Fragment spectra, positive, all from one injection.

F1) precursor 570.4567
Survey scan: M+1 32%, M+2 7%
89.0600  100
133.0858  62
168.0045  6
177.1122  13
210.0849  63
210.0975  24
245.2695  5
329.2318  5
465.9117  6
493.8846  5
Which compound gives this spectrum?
Tentative composition C29H64NO9+. RT 2.8 min. Collision energy 30.
Peak formulas, by exact mass: 89.0600: C4H9O2+; 133.0858: C6H13O3+; 177.1122: C8H17O4+; 210.0975: C7H16NO6+

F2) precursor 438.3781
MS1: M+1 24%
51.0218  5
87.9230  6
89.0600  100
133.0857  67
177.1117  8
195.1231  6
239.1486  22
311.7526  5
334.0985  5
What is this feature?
Likely formula C23H48O6 ([M+NH4]+, ion C23H52NO6+). RT 2.8 min. Collision energy 30.
Possible structures for C23H48O6 [M+NH4]+ (probability): 0.13 2-[2-[2-[2-(2-tridecoxyethoxy)ethoxy]ethoxy]ethoxy]ethanol, CCCCCCCCCCCCCOCCOCCOCCOCCOCCO; 0.08 CCCCCCCCCCCC(C)OCCOCCOCCOCCOCCO (in silico); 0.03 CCCCCCCC(CCCCC)OCCOCCOCCOCCOCCO; 0.76 none of these
Peak formulas, by exact mass: 195.1231: C8H19O5+; 239.1486: C10H23O6+

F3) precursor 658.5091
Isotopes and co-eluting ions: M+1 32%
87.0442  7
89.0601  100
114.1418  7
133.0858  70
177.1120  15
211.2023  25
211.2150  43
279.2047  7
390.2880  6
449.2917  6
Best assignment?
Tentative composition C33H72NO11+. This spectrum alone may not be enough to confirm it. RT 2.8 min. Collision energy 30.
Possible structures for C33H68O11 [M+NH4]+ (probability): 0.16 C13-Alcohol-10-ethoxylate, CCCCCCCCCCCCCOCCOCCOCCOCCOCCOCCOCCOCCOCCOCCO; 0.84 none of these
Peak formulas, by exact mass: 87.0442: C4H7O2+; 89.0601: C4H9O2+; 133.0858: C6H13O3+; 177.1120: C8H17O4+

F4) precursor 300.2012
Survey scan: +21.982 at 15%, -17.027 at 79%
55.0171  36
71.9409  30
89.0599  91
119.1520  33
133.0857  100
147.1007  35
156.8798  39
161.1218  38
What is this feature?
Tentative composition C12H30NO7+. This ion alone may not settle the call. RT 2.8 min. Collision energy 30.
Peak formulas, by exact mass: 55.0171: C3H3O+; 89.0599: C4H9O2+; 133.0857: C6H13O3+

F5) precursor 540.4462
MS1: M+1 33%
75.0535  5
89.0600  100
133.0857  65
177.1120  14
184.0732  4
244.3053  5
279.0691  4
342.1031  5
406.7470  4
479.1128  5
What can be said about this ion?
Tentatively CCCCCCCCCCCCCCOCCOCCOCCOCCOCCOCCOCCO or a related isomer (C28H58O8, [M+NH4]+). Likely class: Organooxygen compounds. RT 2.8 min. Collision energy 30.
Possible structures for C28H58O8 [M+NH4]+ (probability): 0.35 CCCCCCCCCCCCCCOCCOCCOCCOCCOCCOCCOCCO; 0.65 none of these

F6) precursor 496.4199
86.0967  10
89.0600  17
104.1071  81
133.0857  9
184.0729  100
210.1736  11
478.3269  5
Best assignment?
Fragments with one fitting formula: 133.0857 C6H13O3+, 104.1071 C5H14NO+, 89.0600 C4H9O2+, 86.0967 C5H12N+. The spectrum may be mixed. RT 2.8 min. Collision energy 30.

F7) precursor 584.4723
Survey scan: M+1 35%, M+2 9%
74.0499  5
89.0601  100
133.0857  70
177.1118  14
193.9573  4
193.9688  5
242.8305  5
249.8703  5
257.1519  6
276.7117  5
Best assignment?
Tentatively CCCCCCCCCCCCCCOCCOCCOCCOCCOCCOCCOCCOCCO or a related isomer (C30H62O9, [M+NH4]+). Likely class: Organooxygen compounds. RT 2.8 min. Collision energy 30.
Possible structures for C30H62O9 [M+NH4]+ (probability): 0.35 CCCCCCCCCCCCCCOCCOCCOCCOCCOCCOCCOCCOCCO; 0.65 none of these
Peak formulas, by exact mass: 89.0601: C4H9O2+; 133.0857: C6H13O3+; 177.1118: C8H17O4+

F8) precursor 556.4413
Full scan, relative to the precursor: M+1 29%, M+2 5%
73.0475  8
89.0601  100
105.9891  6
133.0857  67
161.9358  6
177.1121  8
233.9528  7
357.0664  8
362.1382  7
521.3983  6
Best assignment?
Tentatively Octaethylene glycol monododecyl ether, CCCCCCCCCCCCOCCOCCOCCOCCOCCOCCOCCOCCO or a related isomer (C28H58O9, [M+NH4]+). Likely class: Organooxygen compounds. RT 2.8 min. Collision energy 30.
Possible structures for C28H58O9 [M+NH4]+ (probability): 0.43 Octaethylene glycol monododecyl ether, CCCCCCCCCCCCOCCOCCOCCOCCOCCOCCOCCOCCO; 0.57 none of these
Peak formulas, by exact mass: 89.0601: C4H9O2+; 133.0857: C6H13O3+; 177.1121: C8H17O4+

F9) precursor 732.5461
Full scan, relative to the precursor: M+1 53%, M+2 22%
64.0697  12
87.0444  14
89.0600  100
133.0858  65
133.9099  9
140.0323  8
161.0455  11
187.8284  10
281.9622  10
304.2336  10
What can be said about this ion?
Tentative composition C36H78NO13+. RT 2.8 min. Collision energy 30.
Possible structures for C36H74O13 [M+NH4]+ (probability): 0.10 CCCCCCCCCCCCOCCOCCOCCOCCOCCOCCOCCOCCOCCOCCOCCOCCO; 0.90 none of these
Peak formulas, by exact mass: 87.0444: C4H7O2+; 89.0600: C4H9O2+; 133.0858: C6H13O3+; 161.0455: C6H9O5+

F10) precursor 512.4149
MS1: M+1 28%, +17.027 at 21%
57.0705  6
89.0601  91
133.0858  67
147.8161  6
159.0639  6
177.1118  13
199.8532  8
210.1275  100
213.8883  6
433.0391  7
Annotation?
Tentative composition C26H58NO8+. RT 2.8 min. Collision energy 30.
Possible structures for C26H54O8 [M+NH4]+ (probability): 0.22 Dodecylheptaglycol, CCCCCCCCCCCCOCCOCCOCCOCCOCCOCCOCCO; 0.78 none of these
Peak formulas, by exact mass: 57.0705: C4H9+; 89.0601: C4H9O2+; 133.0858: C6H13O3+; 177.1118: C8H17O4+

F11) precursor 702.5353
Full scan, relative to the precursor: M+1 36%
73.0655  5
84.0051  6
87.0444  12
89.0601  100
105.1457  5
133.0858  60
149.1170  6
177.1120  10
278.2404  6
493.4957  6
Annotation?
Tentative composition C35H76NO12+. RT 2.8 min. Collision energy 30.
Possible structures for C35H72O12 [M+NH4]+ (probability): 0.23 CCCCCCCCCCCCCOCCOCCOCCOCCOCCOCCOCCOCCOCCOCCOCCO; 0.77 none of these
Peak formulas, by exact mass: 73.0655: C4H9O+; 87.0444: C4H7O2+; 89.0601: C4H9O2+; 133.0858: C6H13O3+; 149.1170: C7H17O3+; 177.1120: C8H17O4+

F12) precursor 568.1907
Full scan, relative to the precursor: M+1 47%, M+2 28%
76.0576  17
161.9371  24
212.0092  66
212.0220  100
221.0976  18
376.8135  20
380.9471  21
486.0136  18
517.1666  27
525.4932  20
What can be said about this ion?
Likely siloxane background ion. This scan alone may not settle the call. RT 2.9 min. Collision energy 30.

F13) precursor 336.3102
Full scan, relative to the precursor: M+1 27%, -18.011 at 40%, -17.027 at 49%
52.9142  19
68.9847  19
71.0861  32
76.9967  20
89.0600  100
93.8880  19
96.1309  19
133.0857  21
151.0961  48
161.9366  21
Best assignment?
Tentatively Triethylene Glycol Monododecyl Ether, CCCCCCCCCCCCOCCOCCOCCO or a related isomer (C18H38O4, [M+NH4]+). Likely class: Organooxygen compounds. RT 2.9 min. Collision energy 30.
Possible structures for C18H38O4 [M+NH4]+ (probability): 0.57 Triethylene Glycol Monododecyl Ether, CCCCCCCCCCCCOCCOCCOCCO; 0.07 1-[2-[2-(2-pentoxyethoxy)ethoxy]ethoxy]heptane, CCCCCCCOCCOCCOCCOCCCCC; 0.36 none of these
Peak formulas, by exact mass: 71.0861: C5H11+; 151.0961: C6H15O4+

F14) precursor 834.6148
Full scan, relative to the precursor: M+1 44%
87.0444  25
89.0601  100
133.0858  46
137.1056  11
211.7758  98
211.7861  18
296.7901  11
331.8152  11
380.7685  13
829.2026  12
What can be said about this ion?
Fragments with one fitting formula: 133.0858 C6H13O3+, 89.0601 C4H9O2+, 87.0444 C4H7O2+. RT 2.9 min. Collision energy 30.

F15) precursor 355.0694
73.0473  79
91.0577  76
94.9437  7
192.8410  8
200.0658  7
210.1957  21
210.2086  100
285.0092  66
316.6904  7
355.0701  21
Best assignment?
Likely siloxane background ion. This scan alone may not settle the call. The spectrum may be mixed. RT 2.9 min. Collision energy 30.

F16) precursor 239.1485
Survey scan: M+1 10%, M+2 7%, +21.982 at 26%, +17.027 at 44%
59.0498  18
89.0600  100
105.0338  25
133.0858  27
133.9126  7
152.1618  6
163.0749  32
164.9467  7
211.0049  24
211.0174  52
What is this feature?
[M+H]+ of C10H22O6; best candidate, uncertain: pentaethylene glycol, OCCOCCOCCOCCOCCO. This spectrum alone may not be enough to confirm it. RT 2.9 min. Collision energy 30.
Possible structures for C10H22O6 [M+H]+ (probability): 0.60 pentaethylene glycol, OCCOCCOCCOCCOCCO; 0.40 none of these
Peak formulas, by exact mass: 59.0498: C3H7O+; 89.0600: C4H9O2+; 105.0338: C7H5O+; 133.0858: C6H13O3+

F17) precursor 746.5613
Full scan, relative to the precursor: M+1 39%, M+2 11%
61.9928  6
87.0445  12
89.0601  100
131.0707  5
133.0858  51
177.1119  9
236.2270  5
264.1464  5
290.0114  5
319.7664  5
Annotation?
Tentatively CCCCCCCCCCCCCOCCOCCOCCOCCOCCOCCOCCOCCOCCOCCOCCOCCO or a related isomer (C37H76O13, [M+NH4]+). Likely class: Organooxygen compounds. RT 2.9 min. Collision energy 30.
Possible structures for C37H76O13 [M+NH4]+ (probability): 0.40 CCCCCCCCCCCCCOCCOCCOCCOCCOCCOCCOCCOCCOCCOCCOCCOCCO; 0.04 CC(C)CCCCCCCCCCOCCOCCOCCOCCOCCOCCOCCOCCOCCOCCOCCOCCO; 0.56 none of these
Peak formulas, by exact mass: 87.0445: C4H7O2+; 89.0601: C4H9O2+; 131.0707: C6H11O3+; 133.0858: C6H13O3+; 177.1119: C8H17O4+

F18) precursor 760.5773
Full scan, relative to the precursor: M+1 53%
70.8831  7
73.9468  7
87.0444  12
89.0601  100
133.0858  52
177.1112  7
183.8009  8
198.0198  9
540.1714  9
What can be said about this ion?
Tentatively CCCCCCCCCCCCCCOCCOCCOCCOCCOCCOCCOCCOCCOCCOCCOCCOCCO or a related isomer (C38H78O13, [M+NH4]+). Likely class: Organooxygen compounds. RT 2.9 min. Collision energy 30.
Possible structures for C38H78O13 [M+NH4]+ (probability): 0.37 CCCCCCCCCCCCCCOCCOCCOCCOCCOCCOCCOCCOCCOCCOCCOCCOCCO; 0.63 none of these
Peak formulas, by exact mass: 87.0444: C4H7O2+; 89.0601: C4H9O2+; 133.0858: C6H13O3+

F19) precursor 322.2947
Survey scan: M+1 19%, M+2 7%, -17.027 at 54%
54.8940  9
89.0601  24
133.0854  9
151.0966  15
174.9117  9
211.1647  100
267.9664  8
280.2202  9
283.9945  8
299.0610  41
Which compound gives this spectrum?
Likely siloxane background ion. This scan alone may not settle the call. RT 2.9 min. Collision energy 30.

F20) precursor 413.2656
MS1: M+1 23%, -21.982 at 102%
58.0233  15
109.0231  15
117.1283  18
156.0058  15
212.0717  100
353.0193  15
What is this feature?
The ion is C24H38NaO4+. This ion alone may not settle the call. Much of the strong signal is not assigned to this ion. RT 2.9 min. Collision energy 30.

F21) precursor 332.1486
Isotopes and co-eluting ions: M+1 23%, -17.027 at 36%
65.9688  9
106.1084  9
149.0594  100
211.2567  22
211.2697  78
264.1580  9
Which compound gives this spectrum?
Tentative composition C18H22NO5+. RT 2.9 min. Collision energy 30.
Peak formulas, by exact mass: 149.0594: C9H9O2+

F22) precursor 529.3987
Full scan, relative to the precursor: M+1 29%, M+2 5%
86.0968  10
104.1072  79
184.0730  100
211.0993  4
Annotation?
Tentative formulas, best first: C32H53N2O4+, score 0.83. If right, neutral C32H52N2O4, [M+H]+. Under C32H53N2O4+: assigned ions: 104.1072 C5H14NO+, 86.0968 C5H12N+. RT 2.9 min. Collision energy 30.

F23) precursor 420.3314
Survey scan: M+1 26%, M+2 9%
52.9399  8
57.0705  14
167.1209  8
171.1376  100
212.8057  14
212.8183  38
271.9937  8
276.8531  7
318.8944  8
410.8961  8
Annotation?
Tentative composition C22H46NO6+. RT 2.9 min. Collision energy 30.
Possible structures for C22H42O6 [M+NH4]+ (probability): 0.16 Triethylene glycol bis(2-ethylhexanoate), CCCCC(CC)C(=O)OCCOCCOCCOC(=O)C(CC)CCCC; 0.84 none of these
Peak formulas, by exact mass: 57.0705: C4H9+; 171.1376: C10H19O2+

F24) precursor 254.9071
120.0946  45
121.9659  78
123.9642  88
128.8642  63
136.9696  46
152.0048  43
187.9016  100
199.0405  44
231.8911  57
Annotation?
Likely inorganic or metal-containing ion. RT 2.9 min. Collision energy 30.

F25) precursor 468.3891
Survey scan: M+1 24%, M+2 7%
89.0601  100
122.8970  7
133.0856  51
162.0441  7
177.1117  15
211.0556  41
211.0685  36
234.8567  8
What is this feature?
Tentatively Hexaethylene glycol monododecyl ether, CCCCCCCCCCCCOCCOCCOCCOCCOCCOCCO or a related isomer (C24H50O7, [M+NH4]+). Likely class: Organooxygen compounds. RT 2.9 min. Collision energy 30.
Possible structures for C24H50O7 [M+NH4]+ (probability): 0.27 Hexaethylene glycol monododecyl ether, CCCCCCCCCCCCOCCOCCOCCOCCOCCOCCO; 0.73 none of these

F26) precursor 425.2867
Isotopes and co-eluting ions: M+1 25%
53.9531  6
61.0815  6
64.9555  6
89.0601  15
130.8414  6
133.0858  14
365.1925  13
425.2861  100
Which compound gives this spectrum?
Tentatively Span 40, CCCCCCCCCCCCCCCC(=O)OCC(O)C1OCC(O)C1O or a related isomer (C22H42O6, [M+Na]+). RT 2.9 min. Collision energy 30.

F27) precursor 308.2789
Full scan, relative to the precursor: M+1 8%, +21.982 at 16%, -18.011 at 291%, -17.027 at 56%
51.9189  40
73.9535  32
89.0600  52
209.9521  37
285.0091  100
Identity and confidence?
Tentative composition C16H38NO4+. This ion alone may not settle the call. Much of the strong signal is not assigned to this ion. RT 2.9 min. Collision energy 30.

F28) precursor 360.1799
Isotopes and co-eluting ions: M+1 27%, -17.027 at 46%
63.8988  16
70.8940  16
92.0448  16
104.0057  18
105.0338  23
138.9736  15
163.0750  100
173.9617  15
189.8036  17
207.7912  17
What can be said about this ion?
Tentative composition C20H26NO5+. Much of the strong signal is not assigned to this ion. RT 2.9 min. Collision energy 30.

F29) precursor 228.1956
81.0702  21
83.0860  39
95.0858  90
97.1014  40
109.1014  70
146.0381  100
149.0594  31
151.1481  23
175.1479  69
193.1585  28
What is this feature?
The ion is C13H26NO2+. The spectrum may be mixed. RT 2.9 min. Collision energy 30.
Peak formulas, by exact mass: 81.0702: C6H9+; 83.0860: C6H11+; 95.0858: C7H11+; 97.1014: C7H13+; 109.1014: C8H13+; 151.1481: C11H19+ loss of C2H7NO2; 175.1479: C13H19+ loss of 2 H2O + NH3; 193.1585: C13H21O+ loss of H2O + NH3

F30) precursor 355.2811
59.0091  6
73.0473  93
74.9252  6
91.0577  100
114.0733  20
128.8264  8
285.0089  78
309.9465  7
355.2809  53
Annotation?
Likely siloxane background ion. The spectrum may be mixed. RT 2.9 min. Collision energy 30.

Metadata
MS platform: Thermo Q Exactive HF-X Orbitrap
Run details: run type: pooled QC; method: reversed phase C30, polarity switching; chromatography: Reversed phase; Thermo Accucore C30 (150 x 2.1 mm, 2.6 µm); sec fraction: QC Pool; material: Blood (plasma); sample source: Plasma VLDL Fraction
Data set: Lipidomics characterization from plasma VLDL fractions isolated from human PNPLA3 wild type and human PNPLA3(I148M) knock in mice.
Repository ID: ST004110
